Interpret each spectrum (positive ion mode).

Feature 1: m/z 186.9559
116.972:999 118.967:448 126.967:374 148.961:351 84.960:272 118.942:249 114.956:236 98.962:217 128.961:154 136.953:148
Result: Likely inorganic or metal-containing ion. Estimated probability 0.80. tR 13.6 min.

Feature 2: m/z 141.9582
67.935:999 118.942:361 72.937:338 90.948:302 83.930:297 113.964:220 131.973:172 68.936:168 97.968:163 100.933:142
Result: Likely inorganic or metal-containing ion. Estimated probability 0.80. tR 13.7 min.

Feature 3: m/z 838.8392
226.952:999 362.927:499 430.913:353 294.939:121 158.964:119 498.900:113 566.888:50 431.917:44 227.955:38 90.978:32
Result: Probably not a sample metabolite as such: salt cluster ion, C12H8O20F6Na11+. Estimated probability 0.89. tR 13.3 min.

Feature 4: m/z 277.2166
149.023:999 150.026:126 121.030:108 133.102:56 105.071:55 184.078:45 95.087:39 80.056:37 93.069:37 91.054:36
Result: Composition C18H29O2+; not identified further. May be an in-source fragment. Much of the strong signal is not assigned to this ion. tR 6.8 min.

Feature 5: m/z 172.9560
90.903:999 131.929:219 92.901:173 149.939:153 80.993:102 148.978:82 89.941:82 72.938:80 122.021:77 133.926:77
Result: Likely inorganic or metal-containing ion. Estimated probability 0.80. tR 14.0 min.

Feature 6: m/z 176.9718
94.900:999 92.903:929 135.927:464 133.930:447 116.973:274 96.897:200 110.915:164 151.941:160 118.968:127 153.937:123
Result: Likely inorganic or metal-containing ion. Estimated probability 0.65. tR 13.4 min.

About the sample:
Organism or sample type: Homo sapiens
Acquired on: maXis
Method: C18 reverse phase, positive ESI, Bruker maXis Impact HD
Material: blood plasma
Clinical group: depression
Extract: ethanol-water (9:1)
Study: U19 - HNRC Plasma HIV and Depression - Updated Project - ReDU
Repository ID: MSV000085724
